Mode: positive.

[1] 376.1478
376.1479,100.0 "C18H22N3O6+ (precursor)"
130.0642,18.9 "C9H8N+"
228.0657,1.8 "C13H10NO3+ loss of C5H12N2O3"
362.1534,1.8
131.0667,1.6
170.0628,1.6
262.1034,1.4 "C9H16N3O6+ loss of C9H6"
162.9566,1.4
365.1495,1.3
268.1006,1.3
Interpretation: Likely formula C18H21N3O6 ([M+H]+, ion C18H22N3O6+). A better scan would help confirm this. tR 3.9 min.
Possible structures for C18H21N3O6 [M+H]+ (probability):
  CC(NC(=O)CCC(NC(=O)Cc1c[nH]c2ccccc12)C(=O)O)C(=O)O (in silico) 0.08
  CCOC(=O)C(NC(=O)C(Cc1c[nH]c2ccccc12)=NO)C(=O)OCC 0.03
  none of these 0.89

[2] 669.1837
301.0704,100.0 "C16H13O6+"
669.1833,36.2 "C33H33O15+ (precursor)"
207.0643,24.1 "C11H11O4+"
302.0761,8.5
525.1779,7.7 "C28H29O10+ loss of C5H4O5"
355.1144,7.4
575.2698,5.7
644.2559,5.5
649.2133,5.4
457.1932,4.7
Interpretation: Likely formula C33H32O15 ([M+H]+, ion C33H33O15+). Class: Flavonoids. A better scan would help confirm this. tR 3.7 min.
Possible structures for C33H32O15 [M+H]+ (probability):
  COc1cc(-c2cc(=O)c3c(O)cc(OC4OC(COC(=O)C=Cc5cc(OC)c(O)c(OC)c5)C(O)C(O)C4O)cc3o2)ccc1O (in silico) 0.14
  COc1cc(C=CC(=O)OCC2OC(Oc3cc4oc(-c5ccc(O)cc5)cc(=O)c4c(O)c3OC)C(O)C(O)C2O)cc(OC)c1O 0.05
  COc1cc(C=CC(=O)OCC2OC(Oc3cc(OC)c4c(=O)cc(-c5ccc(O)c(O)c5)oc4c3)C(O)C(O)C2O)cc(OC)c1O (in silico) 0.04
  none of these 0.77

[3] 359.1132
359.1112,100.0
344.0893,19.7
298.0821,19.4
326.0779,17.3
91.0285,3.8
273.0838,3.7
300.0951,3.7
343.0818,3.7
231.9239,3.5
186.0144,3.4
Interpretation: Likely formula C19H18O7 ([M+H]+, ion C19H19O7+). tR 4.1 min.

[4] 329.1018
329.1018,100.0 "C18H17O6+ (precursor)"
299.0559,43.6 "C16H11O6+ loss of C2H6"
327.1586,12.8
314.0764,6.1
300.0588,3.9
271.0622,3.7
153.0178,3.4 "C7H5O4+ loss of C11H12O2"
181.0138,3.3 "C8H5O5+ loss of C10H12O"
297.1104,3.2
315.0797,3.2
Interpretation: Likely formula C18H16O6 ([M+H]+, ion C18H17O6+). A better scan would help confirm this. tR 3.8 min.

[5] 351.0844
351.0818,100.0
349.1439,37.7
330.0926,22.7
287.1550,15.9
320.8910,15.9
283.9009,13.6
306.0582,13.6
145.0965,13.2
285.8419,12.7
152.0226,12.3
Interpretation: The ion is C18H16NaO6+. This ion alone may not settle the call. Much of the strong signal is not assigned to this ion. tR 4.1 min.

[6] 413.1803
413.1802,100.0 "C20H29O9+ (precursor)"
173.0968,49.8 "C12H13O+"
215.1065,49.5 "C14H15O2+ loss of C6H14O7"
125.0583,46.2 "C7H9O2+"
191.1071,41.5 "C12H15O2+"
233.1179,40.0 "C14H17O3+ loss of C6H12O6"
159.1179,36.4 "C12H15+"
205.1213,35.3 "C13H17O2+"
145.1028,28.4
251.1207,28.0
Interpretation: Best ion formula, uncertain: C20H29O9+. tR 3.5 min.

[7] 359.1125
359.1115,100.0 "C19H19O7+ (precursor)"
329.0656,39.8 "C17H13O7+ loss of C2H6"
301.0681,13.1 "C16H13O6+ loss of C3H6O"
344.0904,7.8
314.0434,7.0
181.0137,5.6 "C8H5O5+ loss of C11H14O2"
330.0649,4.7
299.8947,2.9
327.9238,2.8
271.0555,2.7
Interpretation: Likely formula C19H18O7 ([M+H]+, ion C19H19O7+). Class: Flavonoids. tR 3.9 min.

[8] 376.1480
376.1480,100.0 "C18H22N3O6+ (precursor)"
130.0648,21.5 "C9H8N+"
170.0597,4.8 "C11H8NO+"
362.1497,2.1
341.1325,1.4
311.1082,1.3
367.1475,1.1
262.1044,1.0 "C9H16N3O6+ loss of C9H6"
305.1163,1.0
177.1042,0.9
Interpretation: Likely formula C18H21N3O6 ([M+H]+, ion C18H22N3O6+). A better scan would help confirm this. tR 3.9 min.
Possible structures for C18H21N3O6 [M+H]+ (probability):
  CC(NC(=O)CCC(NC(=O)Cc1c[nH]c2ccccc12)C(=O)O)C(=O)O (in silico) 0.08
  CCOC(=O)C(NC(=O)C(Cc1c[nH]c2ccccc12)=NO)C(=O)OCC 0.03
  none of these 0.89

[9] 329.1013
329.1022,100.0 "C18H17O6+ (precursor)"
299.0542,77.1 "C16H11O6+ loss of C2H6"
327.1602,22.1
314.0784,14.2
271.0573,11.2 "C15H11O5+ loss of C3H6O"
297.1132,7.1
181.0111,6.1
285.1196,6.0
300.0580,5.5
271.0976,4.3 "C16H15O4+ loss of C2H2O2"
Interpretation: Likely formula C18H16O6 ([M+H]+, ion C18H17O6+). A better scan would help confirm this. tR 3.7 min.
Possible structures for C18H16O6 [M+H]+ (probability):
  COc1ccc(-c2cc(=O)c3c(OC)c(O)c(OC)cc3o2)cc1 0.06
  4'-Hydroxy-5,6,7-trimethoxyflavone, COc1cc2oc(-c3ccc(O)cc3)cc(=O)c2c(OC)c1OC 0.04
  COc1cc(OC)c2c(=O)c(OC)c(-c3ccc(O)cc3)oc2c1 0.03
  none of these 0.87

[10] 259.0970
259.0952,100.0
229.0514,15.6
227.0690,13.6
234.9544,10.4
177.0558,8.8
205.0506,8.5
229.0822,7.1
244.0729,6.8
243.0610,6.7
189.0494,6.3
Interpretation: Best ion formula, uncertain: C15H15O4+. tR 4.0 min.

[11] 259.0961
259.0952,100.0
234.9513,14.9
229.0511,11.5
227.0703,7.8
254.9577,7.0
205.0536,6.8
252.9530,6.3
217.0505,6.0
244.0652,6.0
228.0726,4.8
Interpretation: Best ion formula, uncertain: C15H15O4+. tR 4.0 min.

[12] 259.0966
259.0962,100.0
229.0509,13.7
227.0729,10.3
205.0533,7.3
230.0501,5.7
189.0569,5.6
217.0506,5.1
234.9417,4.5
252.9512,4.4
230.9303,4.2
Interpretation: Best ion formula, uncertain: C15H15O4+. tR 3.5 min.

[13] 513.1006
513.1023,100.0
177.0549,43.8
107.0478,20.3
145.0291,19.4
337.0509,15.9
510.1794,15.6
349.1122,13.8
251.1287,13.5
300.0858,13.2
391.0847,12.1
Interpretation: Best ion formula, uncertain: C23H22NaO12+. tR 3.6 min.

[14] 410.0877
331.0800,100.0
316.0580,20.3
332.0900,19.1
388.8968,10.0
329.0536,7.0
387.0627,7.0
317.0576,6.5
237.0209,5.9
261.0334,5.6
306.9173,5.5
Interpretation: No formula scored well. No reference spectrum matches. tR 3.7 min.

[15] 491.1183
177.0530,100.0 "C10H9O3+"
145.0253,19.1
178.0590,10.4
105.0325,5.2 "C7H5O+"
117.0300,3.0
323.1307,2.9
267.1003,2.8
480.1576,2.6
242.0786,2.5
325.1107,2.5
Interpretation: Best ion formula, uncertain: C23H23O12+. A better scan would help confirm this. tR 3.6 min.

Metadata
Organism: Citrus sinensis
MS platform: maXis 4G
Preparation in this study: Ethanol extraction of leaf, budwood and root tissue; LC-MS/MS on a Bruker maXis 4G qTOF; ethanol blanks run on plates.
Material: Leaf
Extract: ethanol
Strain: Hamlin scion
Title: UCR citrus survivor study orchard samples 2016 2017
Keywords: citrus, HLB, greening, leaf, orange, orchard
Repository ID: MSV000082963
